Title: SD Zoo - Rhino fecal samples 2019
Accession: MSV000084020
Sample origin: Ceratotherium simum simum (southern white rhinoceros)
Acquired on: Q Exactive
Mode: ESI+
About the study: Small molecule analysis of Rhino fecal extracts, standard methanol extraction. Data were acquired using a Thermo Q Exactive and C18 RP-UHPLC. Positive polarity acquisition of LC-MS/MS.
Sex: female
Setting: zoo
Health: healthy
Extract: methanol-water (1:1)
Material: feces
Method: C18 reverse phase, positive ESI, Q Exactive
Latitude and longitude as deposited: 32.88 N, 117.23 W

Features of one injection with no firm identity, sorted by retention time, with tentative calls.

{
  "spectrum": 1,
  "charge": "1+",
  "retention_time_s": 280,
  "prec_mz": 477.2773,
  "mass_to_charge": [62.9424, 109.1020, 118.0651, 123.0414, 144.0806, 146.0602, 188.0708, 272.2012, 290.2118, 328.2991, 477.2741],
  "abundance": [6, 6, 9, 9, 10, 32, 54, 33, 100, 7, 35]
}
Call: Fragments with one fitting formula: 144.0806 C10H10N+, 118.0651 C8H8N+. Tentative formulas, best first: C26H41N2O4S+ (82% of fragment height). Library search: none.

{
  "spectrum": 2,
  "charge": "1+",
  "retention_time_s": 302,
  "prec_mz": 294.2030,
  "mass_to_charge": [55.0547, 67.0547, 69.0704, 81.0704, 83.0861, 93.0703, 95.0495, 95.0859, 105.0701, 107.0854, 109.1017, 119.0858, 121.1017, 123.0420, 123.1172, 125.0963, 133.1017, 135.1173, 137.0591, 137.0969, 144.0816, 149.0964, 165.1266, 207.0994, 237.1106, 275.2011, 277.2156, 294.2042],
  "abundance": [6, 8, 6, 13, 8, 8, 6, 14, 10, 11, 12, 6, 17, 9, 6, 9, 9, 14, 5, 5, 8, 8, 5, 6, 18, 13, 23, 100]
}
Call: Fragments with one fitting formula: 125.0963 C8H13O+, 123.1172 C9H15+, 95.0859 C7H11+, 93.0703 C7H9+, 81.0704 C6H9+, 69.0704 C5H9+, 67.0547 C5H7+, 55.0547 C4H7+. Formula: undetermined. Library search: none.

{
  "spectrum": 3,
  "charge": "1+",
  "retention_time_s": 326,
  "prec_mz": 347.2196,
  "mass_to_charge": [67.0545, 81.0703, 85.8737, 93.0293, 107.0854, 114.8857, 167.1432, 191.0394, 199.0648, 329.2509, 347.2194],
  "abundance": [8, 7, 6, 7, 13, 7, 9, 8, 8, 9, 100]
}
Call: Tentative composition C19H32NaO4+. Another ion of the same compound would help confirm this.
